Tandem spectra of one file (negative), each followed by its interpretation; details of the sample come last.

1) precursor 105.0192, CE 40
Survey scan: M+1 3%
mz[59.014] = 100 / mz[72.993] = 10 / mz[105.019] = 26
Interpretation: Ion formula C3H5O4-; adduct and structure open. Estimated probability 1.00. Retention time: 7.8 min.
Peak assignments: 59.014: C2H3O2- loss of CH2O2; 72.993: C2HO3- loss of CH4O; 105.019: C3H5O4- precursor

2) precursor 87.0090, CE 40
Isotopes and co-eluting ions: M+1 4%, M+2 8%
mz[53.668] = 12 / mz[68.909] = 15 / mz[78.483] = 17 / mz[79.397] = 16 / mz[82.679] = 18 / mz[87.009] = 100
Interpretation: Ion formula C3H3O3-; adduct and structure open. A better scan would help confirm this. Retention time: 7.8 min.

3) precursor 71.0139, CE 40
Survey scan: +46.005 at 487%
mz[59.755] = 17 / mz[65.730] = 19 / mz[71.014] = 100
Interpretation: Ion formula C3H3O2-; adduct and structure open. Possibly formed in the source. Retention time: 7.8 min.

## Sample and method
Species: Homo sapiens
Mass spectrometer: Thermo Q Exactive Plus Orbitrap
Sample metadata: material: peripheral blood myeloid cells; clinical group: glioblastoma; treatment: PBMC; chromatography: HILIC; Water''s Xbridge amide (100 x 3mm, 3.5 um)
Dataset: Title: Myeloid cell-derived creatine in the hypoxic niche promotes glioblastoma growth
